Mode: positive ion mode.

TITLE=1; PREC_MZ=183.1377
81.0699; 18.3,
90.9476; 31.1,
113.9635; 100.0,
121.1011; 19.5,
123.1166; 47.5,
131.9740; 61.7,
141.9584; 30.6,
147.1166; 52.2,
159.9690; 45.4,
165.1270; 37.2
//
C11H19O2+; most likely C11H18O2 as [M+H]+. No structure assigned. Much of the strong signal is not assigned to this ion. RT 2.5 min.

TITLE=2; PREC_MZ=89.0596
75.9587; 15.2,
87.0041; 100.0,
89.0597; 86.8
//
Ion formula probably C4H9O2+. A better scan would help confirm this. RT 2.5 min.

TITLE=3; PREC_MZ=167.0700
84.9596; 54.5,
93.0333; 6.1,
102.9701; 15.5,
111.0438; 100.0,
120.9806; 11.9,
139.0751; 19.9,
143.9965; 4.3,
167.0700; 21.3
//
Tentatively 3-Ethoxy-4-hydroxybenzaldehyde, CCOc1cc(C=O)ccc1O or a related isomer (C9H10O3, [M+H]+). RT 2.5 min.
Possible structures for C9H10O3 [M+H]+ (probability): 3-Ethoxy-4-hydroxybenzaldehyde, CCOc1cc(C=O)ccc1O 44% | 3-phenyllactic acid, O=C(O)C(O)Cc1ccccc1 9% | none of these 47%
Peak assignments: 93.0333 = C6H5O+ (loss of C3H6O2) | 111.0438 = C6H7O2+ (loss of C3H4O) | 139.0751 = C8H11O2+ (loss of CO) | 167.0700 = C9H11O3+ (precursor)

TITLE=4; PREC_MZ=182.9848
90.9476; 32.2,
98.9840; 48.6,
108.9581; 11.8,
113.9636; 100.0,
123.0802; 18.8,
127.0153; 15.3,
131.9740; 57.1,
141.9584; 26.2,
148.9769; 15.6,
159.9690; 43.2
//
Probably not a sample metabolite as such: iron adduct ion, FeC5H7N2O2+. A better scan would help confirm this. RT 2.6 min.

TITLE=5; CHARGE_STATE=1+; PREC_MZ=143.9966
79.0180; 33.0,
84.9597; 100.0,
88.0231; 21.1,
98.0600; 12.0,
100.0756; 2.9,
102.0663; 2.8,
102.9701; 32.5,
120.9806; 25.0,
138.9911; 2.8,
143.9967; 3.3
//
Probably not a sample metabolite as such: calcium adduct ion, CaC3H6NO3+. RT 2.6 min.

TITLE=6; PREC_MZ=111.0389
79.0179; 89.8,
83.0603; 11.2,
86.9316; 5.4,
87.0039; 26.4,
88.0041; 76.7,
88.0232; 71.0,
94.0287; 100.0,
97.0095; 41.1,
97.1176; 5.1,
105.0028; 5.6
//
No annotation. RT 2.6 min.

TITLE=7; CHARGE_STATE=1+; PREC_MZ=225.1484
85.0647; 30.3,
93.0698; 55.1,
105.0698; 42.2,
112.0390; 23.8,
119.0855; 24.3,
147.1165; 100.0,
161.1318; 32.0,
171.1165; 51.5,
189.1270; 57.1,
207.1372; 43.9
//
Precursor loses H2O to 207.1372, 2 H2O to 189.1270, 3 H2O to 171.1165, CH2O2 + H2O to 161.1318. Small ions: 161.1318 C12H17+, 147.1165 C11H15+, 119.0855 C9H11+, 105.0698 C8H9+, 93.0698 C7H9+, 85.0647 C5H9O+. RT 2.6 min.

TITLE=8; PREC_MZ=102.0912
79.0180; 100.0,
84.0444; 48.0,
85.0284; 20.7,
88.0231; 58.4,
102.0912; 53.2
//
The ion is C5H12NO+. Possibly formed in the source. Much of the strong signal is not assigned to this ion. RT 2.7 min.

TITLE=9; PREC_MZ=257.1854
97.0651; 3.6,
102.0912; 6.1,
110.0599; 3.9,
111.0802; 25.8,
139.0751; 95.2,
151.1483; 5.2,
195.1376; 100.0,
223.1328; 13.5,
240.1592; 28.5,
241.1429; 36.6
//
C13H25N2O3+; most likely C13H21NO3 as [M+NH4]+. No structure assigned. RT 2.8 min.
Peak assignments: 102.0912 = C5H12NO+ | 111.0802 = C7H11O+ | 139.0751 = C8H11O2+ | 151.1483 = C11H19+ | 195.1376 = C12H19O2+ (loss of CH6N2O) | 240.1592 = C13H22NO3+ (loss of NH3)

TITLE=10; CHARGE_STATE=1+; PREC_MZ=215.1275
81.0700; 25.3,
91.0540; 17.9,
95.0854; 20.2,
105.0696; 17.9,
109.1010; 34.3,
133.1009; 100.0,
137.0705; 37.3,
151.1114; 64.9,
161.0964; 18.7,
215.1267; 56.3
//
Precursor loses 3 H2O to 161.0964, CH2O2 + H2O to 151.1114. Small ions: 151.1114 C10H15O+, 109.1010 C8H13+, 95.0854 C7H11+, 81.0700 C6H9+. RT 2.8 min.

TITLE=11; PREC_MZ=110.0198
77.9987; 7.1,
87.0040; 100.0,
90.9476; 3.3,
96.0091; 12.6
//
Probably not a sample metabolite as such: magnesium adduct ion, MgC2H4N3O+. RT 2.8 min.

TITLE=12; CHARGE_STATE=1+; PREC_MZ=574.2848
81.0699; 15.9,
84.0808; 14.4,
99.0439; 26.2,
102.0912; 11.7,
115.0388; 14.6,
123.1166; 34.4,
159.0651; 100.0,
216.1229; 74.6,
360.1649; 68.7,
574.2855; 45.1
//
Ion formula probably C27H44NO12+. RT 2.9 min.
Peak assignments: 81.0699 = C6H9+ | 84.0808 = C5H10N+ | 99.0439 = C5H7O2+ | 102.0912 = C5H12NO+ | 115.0388 = C5H7O3+ | 123.1166 = C9H15+ | 159.0651 = C7H11O4+ | 216.1229 = C10H18NO4+ | 360.1649 = C16H26NO8+ | 574.2855 = C27H44NO12+ (precursor)

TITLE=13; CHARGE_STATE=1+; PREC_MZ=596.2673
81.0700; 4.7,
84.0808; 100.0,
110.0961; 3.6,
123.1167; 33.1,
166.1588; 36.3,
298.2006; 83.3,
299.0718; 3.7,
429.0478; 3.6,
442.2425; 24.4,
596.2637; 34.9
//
Ion formula probably C27H43NNaO12+. Another ion of the same compound would help confirm this. RT 2.9 min.
Peak assignments: 81.0700 = C6H9+ | 84.0808 = C5H10N+ | 123.1167 = C9H15+ | 166.1588 = C11H20N+ | 298.2006 = C16H28NO4+ | 596.2637 = C27H43NNaO12+ (precursor)

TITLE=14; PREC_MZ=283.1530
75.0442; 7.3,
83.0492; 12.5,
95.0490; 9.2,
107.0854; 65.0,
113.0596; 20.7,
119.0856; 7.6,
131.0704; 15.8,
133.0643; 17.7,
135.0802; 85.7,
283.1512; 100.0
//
Tentative formulas, best first: C15H23O5+ 0.82. Assuming C15H23O5+: fragments: 135.0802 C9H11O+, 133.0643 C9H9O+, 131.0704 C6H11O3+, 119.0856 C9H11+, 113.0596 C6H9O2+, 107.0854 C8H11+, 95.0490 C6H7O+, 83.0492 C5H7O+, 75.0442 C3H7O2+. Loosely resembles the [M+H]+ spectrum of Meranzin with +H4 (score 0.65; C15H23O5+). RT 2.9 min.

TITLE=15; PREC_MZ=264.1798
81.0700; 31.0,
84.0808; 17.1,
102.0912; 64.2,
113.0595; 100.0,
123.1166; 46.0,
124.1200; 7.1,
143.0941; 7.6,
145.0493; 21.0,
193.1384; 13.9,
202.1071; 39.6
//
Ion formula probably C12H26NO5+. RT 2.9 min.
Peak assignments: 81.0700 = C6H9+ | 113.0595 = C6H9O2+ | 123.1166 = C9H15+ | 145.0493 = C6H9O4+ | 202.1071 = C9H16NO4+ (loss of C3H10O)

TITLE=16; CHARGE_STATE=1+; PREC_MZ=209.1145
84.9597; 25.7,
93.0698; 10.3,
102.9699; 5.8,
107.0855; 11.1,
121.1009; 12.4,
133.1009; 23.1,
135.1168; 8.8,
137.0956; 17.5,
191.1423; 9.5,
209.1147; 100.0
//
Ion formula probably C10H18NaO3+. RT 3.0 min.
Possible structures for C10H18O3 [M+Na]+ (probability): 10-oxocapric acid, O=CCCCCCCCCC(=O)O 4% | Epomediol, CC1(C)OC2(C)C(O)CC1CC2O 4% | 9-oxo capric acid, CC(=O)CCCCCCCC(=O)O 3% | none of these 89%
Peak assignments: 93.0698 = C7H9+ | 107.0855 = C8H11+ | 121.1009 = C9H13+ (loss of CH5NaO3) | 133.1009 = C10H13+ (loss of H5NaO3) | 135.1168 = C10H15+ (loss of H3NaO3) | 137.0956 = C9H13O+ (loss of CH5NaO2) | 209.1147 = C10H18NaO3+ (precursor)

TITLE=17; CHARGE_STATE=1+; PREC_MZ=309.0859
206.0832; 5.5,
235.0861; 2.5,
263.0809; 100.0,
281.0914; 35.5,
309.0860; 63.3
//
Likely Flazin, O=C(O)c1cc2c([nH]c3ccccc32)c(-c2ccc(CO)o2)n1 (C17H12N2O4, [M+H]+). RT 3.0 min.
Possible structures for C17H12N2O4 [M+H]+ (probability): Flazin, O=C(O)c1cc2c([nH]c3ccccc32)c(-c2ccc(CO)o2)n1 76% | none of these 24%
Peak assignments: 263.0809 = C16H11N2O2+ (loss of CH2O2) | 281.0914 = C16H13N2O3+ (loss of CO) | 309.0860 = C17H13N2O4+ (precursor)

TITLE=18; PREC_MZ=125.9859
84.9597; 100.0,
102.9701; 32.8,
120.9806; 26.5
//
Probably not a sample metabolite as such: calcium adduct ion, CaC3H4NO2+. RT 3.0 min.

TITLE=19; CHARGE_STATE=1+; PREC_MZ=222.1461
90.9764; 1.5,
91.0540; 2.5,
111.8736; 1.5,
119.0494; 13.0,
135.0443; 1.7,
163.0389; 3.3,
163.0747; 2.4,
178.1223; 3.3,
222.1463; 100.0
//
Ion formula probably C11H21NNaO2+. RT 3.0 min.

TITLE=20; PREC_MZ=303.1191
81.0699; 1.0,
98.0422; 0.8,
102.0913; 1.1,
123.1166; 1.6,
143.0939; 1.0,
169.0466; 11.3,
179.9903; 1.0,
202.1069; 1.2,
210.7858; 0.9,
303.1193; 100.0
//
C15H20NaO5+; most likely C15H20O5 as [M+Na]+. No structure assigned. RT 3.0 min.
Peak assignments: 81.0699 = C6H9+ | 123.1166 = C9H15+ | 169.0466 = C6H10NaO4+ | 303.1193 = C15H20NaO5+ (precursor)

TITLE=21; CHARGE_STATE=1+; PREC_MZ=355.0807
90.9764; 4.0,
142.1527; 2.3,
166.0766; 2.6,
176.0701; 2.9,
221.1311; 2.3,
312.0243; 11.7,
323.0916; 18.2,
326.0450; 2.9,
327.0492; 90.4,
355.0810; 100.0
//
C19H15O7+; most likely C19H14O7 as [M+H]+. No structure assigned. RT 3.0 min.
Peak assignments: 327.0492 = C17H11O7+ (loss of C2H4) | 355.0810 = C19H15O7+ (precursor)

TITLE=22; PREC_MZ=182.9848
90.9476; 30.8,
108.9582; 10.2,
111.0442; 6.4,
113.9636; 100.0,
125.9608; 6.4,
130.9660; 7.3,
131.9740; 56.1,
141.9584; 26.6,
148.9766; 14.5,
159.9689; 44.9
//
Likely inorganic or metal-containing ion. RT 3.0 min.

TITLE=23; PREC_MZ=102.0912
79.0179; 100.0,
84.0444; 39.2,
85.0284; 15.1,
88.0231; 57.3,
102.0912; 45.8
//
Ion formula probably C5H12NO+. Much of the strong signal is not assigned to this ion. RT 3.1 min.

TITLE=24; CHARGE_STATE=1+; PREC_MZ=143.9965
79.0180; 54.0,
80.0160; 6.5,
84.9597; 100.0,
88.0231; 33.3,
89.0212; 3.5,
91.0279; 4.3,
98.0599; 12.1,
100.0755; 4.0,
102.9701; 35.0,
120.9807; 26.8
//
Probably not a sample metabolite as such: calcium adduct ion, CaC3H6NO3+. RT 3.1 min.

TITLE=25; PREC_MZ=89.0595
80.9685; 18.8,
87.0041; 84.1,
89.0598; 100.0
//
Ion formula probably C4H9O2+. A better scan would help confirm this. RT 3.2 min.

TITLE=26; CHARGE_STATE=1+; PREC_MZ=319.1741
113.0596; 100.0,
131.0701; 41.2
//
Ion formula probably C15H27O7+. RT 3.2 min.
Peak assignments: 113.0596 = C6H9O2+ | 131.0701 = C6H11O3+

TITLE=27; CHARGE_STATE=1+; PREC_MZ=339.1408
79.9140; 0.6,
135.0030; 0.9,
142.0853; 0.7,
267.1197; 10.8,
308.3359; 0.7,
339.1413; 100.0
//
Ion formula probably C15H24NaO7+. Another ion of the same compound would help confirm this. RT 3.3 min.
Peak assignments: 267.1197 = C12H20NaO5+ (loss of C3H4O2) | 339.1413 = C15H24NaO7+ (precursor)

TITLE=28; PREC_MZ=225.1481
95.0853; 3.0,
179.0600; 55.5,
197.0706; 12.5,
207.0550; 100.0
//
The ion is C13H21O3+. A better scan would help confirm this. RT 3.3 min.

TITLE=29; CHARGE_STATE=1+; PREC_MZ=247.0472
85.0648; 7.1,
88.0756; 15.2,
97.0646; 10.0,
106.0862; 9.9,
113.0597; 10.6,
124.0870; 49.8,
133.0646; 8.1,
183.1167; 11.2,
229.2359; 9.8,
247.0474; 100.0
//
The ion is C13H8N2NaO2+. Another ion of the same compound would help confirm this. RT 3.3 min.

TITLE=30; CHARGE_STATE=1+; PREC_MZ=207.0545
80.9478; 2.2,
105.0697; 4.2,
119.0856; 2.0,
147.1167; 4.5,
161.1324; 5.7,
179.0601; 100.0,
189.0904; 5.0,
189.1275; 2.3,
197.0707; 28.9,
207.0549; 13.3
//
Likely phenazine-1-carboxylic acid, O=C(O)c1cccc2nc3ccccc3nc12 (C13H8N2O2, [M+H-H2O]+). A better scan would help confirm this. RT 3.3 min.
Possible structures for C13H8N2O2 [M+H-H2O]+ (probability): phenazine-1-carboxylic acid, O=C(O)c1cccc2nc3ccccc3nc12 81% | none of these 19%
Peak assignments: 179.0601 = C12H7N2+ (loss of CO) | 207.0549 = C13H7N2O+ (precursor)

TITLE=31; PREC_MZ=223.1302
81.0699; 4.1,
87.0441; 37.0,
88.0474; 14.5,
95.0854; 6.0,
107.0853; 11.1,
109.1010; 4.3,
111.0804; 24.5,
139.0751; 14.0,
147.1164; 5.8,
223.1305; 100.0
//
C11H20NaO3+; most likely C11H20O3 as [M+Na]+. No structure assigned. Another ion of the same compound would help confirm this. RT 3.4 min.
Peak assignments: 81.0699 = C6H9+ | 87.0441 = C4H7O2+ | 95.0854 = C7H11+ | 107.0853 = C8H11+ | 109.1010 = C8H13+ | 111.0804 = C7H11O+ | 139.0751 = C8H11O2+ (loss of C3H9NaO) | 147.1164 = C11H15+ (loss of H5NaO3) | 223.1305 = C11H20NaO3+ (precursor)

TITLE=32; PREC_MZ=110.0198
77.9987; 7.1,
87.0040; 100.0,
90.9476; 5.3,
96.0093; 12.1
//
Probably not a sample metabolite as such: magnesium adduct ion, MgC2H4N3O+. RT 3.4 min.

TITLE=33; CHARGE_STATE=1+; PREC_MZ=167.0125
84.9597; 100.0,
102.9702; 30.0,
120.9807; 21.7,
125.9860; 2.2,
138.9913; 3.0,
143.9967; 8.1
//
Likely inorganic or metal-containing ion. RT 3.4 min.

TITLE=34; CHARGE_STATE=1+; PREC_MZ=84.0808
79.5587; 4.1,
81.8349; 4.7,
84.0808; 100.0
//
Ion formula probably C5H10N+. A better scan would help confirm this. RT 3.5 min.

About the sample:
Organism: Homo sapiens
MS platform: Q Exactive
Extract: methanol-water (1:1)
Material: tooth powder
Clinical group: no disease reported
Method: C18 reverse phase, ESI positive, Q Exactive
Project: phase2 1000 teeth
Accession: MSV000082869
